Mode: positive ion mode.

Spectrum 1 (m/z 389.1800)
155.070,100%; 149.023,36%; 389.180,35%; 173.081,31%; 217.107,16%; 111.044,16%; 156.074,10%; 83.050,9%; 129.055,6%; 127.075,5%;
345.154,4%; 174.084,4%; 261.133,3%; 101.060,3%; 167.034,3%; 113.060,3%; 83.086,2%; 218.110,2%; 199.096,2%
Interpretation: Tentatively 1,4,7,14,17-pentaoxacyclotricosane-8,13,18,23-tetrone, O=C1CCCCC(=O)OCCOC(=O)CCCCC(=O)OCCOCCO1 (C18H28O9, [M+H]+). tR 320 s.
Peaks: m/z 389.180 C18H29O9+ (precursor); m/z 345.154 C16H25O8+ loss of C2H4O; m/z 149.023 C8H5O3+; m/z 129.055 C6H9O3+; m/z 127.075 C7H11O2+; m/z 111.044 C6H7O2+; m/z 83.050 C5H7O+
Structure candidates for C18H28O9 [M+H]+, most likely first: 0.65 1,4,7,14,17-pentaoxacyclotricosane-8,13,18,23-tetrone, O=C1CCCCC(=O)OCCOC(=O)CCCCC(=O)OCCOCCO1; 0.35 something else

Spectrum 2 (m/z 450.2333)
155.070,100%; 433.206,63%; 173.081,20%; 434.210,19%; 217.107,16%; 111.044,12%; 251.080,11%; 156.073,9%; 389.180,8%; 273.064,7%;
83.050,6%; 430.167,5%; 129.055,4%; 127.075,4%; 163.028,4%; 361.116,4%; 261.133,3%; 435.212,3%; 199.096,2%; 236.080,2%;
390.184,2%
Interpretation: Likely 1,4,7,14,17,20-hexaoxacyclohexacosane-8,13,21,26-tetrone, O=C1CCCCC(=O)OCCOCCOC(=O)CCCCC(=O)OCCOCCO1 (C20H32O10, [M+NH4]+). Class: Carboxylic acids and derivatives. tR 324 s.
Peaks: m/z 433.206 C20H33O10+ loss of NH3; m/z 389.180 C18H29O9+ loss of C2H7NO; m/z 251.080 C9H15O8+; m/z 129.055 C6H9O3+; m/z 127.075 C7H11O2+; m/z 111.044 C6H7O2+; m/z 83.050 C5H7O+
Structure candidates for C20H32O10 [M+NH4]+, most likely first: 0.73 1,4,7,14,17,20-hexaoxacyclohexacosane-8,13,21,26-tetrone, O=C1CCCCC(=O)OCCOCCOC(=O)CCCCC(=O)OCCOCCO1; 0.27 something else

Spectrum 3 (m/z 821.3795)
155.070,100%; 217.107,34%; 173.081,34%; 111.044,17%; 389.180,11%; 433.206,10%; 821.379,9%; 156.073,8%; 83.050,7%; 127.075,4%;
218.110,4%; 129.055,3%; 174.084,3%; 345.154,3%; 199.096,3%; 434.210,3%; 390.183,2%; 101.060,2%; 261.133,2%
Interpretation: Tentative composition C38H61O19+. tR 328 s.
Peaks: m/z 821.379 C38H61O19+ (precursor); m/z 127.075 C7H11O2+; m/z 111.044 C6H7O2+; m/z 83.050 C5H7O+
Structure candidates for C38H60O19 [M+H]+, most likely first: 0.18 O=C1CCCCC(=O)OCCOCCOC(=O)CCCCC(=O)OCCOC(=O)CCCCC(=O)OCCOCCOC(=O)CCCCC(=O)OCCOCCO1 (in silico); 0.82 something else

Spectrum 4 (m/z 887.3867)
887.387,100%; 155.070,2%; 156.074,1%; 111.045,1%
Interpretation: Tentative composition C40H64NaO20+. This scan alone may not settle the call. tR 326 s.
Peaks: m/z 887.387 C40H64NaO20+ (precursor); m/z 111.045 C6H7O2+

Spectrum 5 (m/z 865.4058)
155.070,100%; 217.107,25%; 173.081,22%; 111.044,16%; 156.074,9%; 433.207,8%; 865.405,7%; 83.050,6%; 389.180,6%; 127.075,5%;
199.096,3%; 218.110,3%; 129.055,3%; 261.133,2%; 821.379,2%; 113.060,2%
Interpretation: Tentative composition C40H65O20+. tR 328 s.
Peaks: m/z 865.405 C40H65O20+ (precursor); m/z 127.075 C7H11O2+; m/z 111.044 C6H7O2+; m/z 83.050 C5H7O+

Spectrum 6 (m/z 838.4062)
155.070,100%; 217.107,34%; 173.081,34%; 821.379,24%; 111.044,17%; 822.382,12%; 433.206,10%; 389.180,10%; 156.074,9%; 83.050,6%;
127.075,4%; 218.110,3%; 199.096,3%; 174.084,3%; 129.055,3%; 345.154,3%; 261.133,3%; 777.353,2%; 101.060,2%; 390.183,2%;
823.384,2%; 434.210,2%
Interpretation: Ion C38H64NO19+, likely [M+NH4]+ of C38H60O19; structure open. tR 328 s.
Peaks: m/z 822.382 C37H60NO19+ loss of CH4; m/z 821.379 C38H61O19+ loss of NH3; m/z 111.044 C6H7O2+; m/z 83.050 C5H7O+

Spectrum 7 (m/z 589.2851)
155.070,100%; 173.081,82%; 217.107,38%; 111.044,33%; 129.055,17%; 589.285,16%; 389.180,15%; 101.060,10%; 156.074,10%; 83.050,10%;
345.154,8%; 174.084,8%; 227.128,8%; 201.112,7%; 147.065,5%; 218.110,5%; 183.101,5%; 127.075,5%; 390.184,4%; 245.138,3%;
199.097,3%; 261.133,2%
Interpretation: Tentative composition C28H45O13+. tR 319 s.
Peaks: m/z 589.285 C28H45O13+ (precursor); m/z 389.180 C18H29O9+; m/z 345.154 C16H25O8+; m/z 227.128 C12H19O4+; m/z 201.112 C10H17O4+; m/z 183.101 C10H15O3+; m/z 147.065 C6H11O4+; m/z 129.055 C6H9O3+; m/z 127.075 C7H11O2+; m/z 111.044 C6H7O2+; m/z 101.060 C5H9O2+; m/z 83.050 C5H7O+

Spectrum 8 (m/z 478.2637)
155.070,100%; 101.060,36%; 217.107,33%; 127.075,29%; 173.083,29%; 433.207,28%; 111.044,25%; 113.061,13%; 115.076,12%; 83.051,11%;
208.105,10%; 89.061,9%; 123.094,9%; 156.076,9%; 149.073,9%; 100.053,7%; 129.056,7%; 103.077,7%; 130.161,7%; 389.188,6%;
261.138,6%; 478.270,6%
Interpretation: Precursor loses C2H7N to 433.207. Small ions: 130.161 C8H20N+, 123.094 C7H11N2+, 89.061 C4H9O2+. Formula: undetermined. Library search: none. tR 321 s.

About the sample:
Organism: Homo sapiens
Mass spectrometer: Q Exactive
Preparation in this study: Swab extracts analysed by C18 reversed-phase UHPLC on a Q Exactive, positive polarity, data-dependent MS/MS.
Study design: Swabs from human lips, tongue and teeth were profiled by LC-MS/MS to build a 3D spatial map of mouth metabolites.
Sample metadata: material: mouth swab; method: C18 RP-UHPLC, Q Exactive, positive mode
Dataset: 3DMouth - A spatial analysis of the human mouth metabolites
Keywords: Human, Swab, Mouth, Teeth
